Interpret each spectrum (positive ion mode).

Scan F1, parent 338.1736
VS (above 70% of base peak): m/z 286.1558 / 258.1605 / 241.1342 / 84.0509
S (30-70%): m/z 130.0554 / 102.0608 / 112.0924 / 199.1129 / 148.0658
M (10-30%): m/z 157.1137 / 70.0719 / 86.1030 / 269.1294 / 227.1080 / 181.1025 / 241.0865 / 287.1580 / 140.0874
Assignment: Formula candidates: C14H29NO6P+ (score 0.28, explains 70%). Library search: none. Eluted at 2.6 min.

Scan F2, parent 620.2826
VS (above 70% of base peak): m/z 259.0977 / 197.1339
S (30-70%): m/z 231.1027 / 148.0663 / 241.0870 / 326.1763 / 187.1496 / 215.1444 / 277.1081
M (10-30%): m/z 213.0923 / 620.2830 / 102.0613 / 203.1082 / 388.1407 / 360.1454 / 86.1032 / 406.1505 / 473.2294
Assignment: Tentative composition C25H42N5O13+. A better scan would help confirm this. Eluted at 2.6 min.
Annotated peaks: m/z 620.2830 C25H42N5O13+ (precursor); m/z 406.1505 C15H24N3O10+; m/z 326.1763 C20H24NO3+; m/z 241.0870 C15H13O3+; m/z 231.1027 C14H15O3+; m/z 215.1444 C15H19O+; m/z 213.0923 C14H13O2+; m/z 203.1082 C13H15O2+; m/z 197.1339 C15H17+; m/z 187.1496 C14H19+

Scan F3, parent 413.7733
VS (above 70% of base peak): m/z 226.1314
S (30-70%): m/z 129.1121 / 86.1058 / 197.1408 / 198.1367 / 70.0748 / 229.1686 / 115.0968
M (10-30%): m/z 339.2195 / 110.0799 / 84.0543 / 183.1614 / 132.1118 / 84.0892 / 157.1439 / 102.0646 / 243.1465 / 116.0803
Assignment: Fragments with one fitting formula: 132.1118 C5H14N3O+, 129.1121 C5H13N4+, 116.0803 C4H10N3O+, 84.0543 C3H6N3+. No formula scored well. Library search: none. Eluted at 3.3 min.

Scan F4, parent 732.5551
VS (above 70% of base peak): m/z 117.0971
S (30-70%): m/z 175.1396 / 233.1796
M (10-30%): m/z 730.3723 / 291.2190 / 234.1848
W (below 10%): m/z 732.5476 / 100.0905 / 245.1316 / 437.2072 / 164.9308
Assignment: Tentative composition C36H78NO13+. A better scan would help confirm this. Some main peaks are unassigned, so the spectrum may be mixed. Eluted at 5.3 min.

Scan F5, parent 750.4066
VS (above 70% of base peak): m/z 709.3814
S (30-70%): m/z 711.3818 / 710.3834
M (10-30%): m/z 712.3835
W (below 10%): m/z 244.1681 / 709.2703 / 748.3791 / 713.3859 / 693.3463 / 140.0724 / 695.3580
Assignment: Formula candidates: C39H60NO13+ (score 0.15, explains 88%). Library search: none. Eluted at 9.8 min.

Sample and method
Organism or sample type: Staphylococcus aureus
MS platform: maXis
Preparation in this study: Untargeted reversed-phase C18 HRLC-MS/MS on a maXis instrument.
Method: RP-C18 untargeted LC-MS/MS, maXis
Medium: RPMI
Study: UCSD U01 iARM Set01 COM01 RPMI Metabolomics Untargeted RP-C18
Tags: UCSD U01
Repository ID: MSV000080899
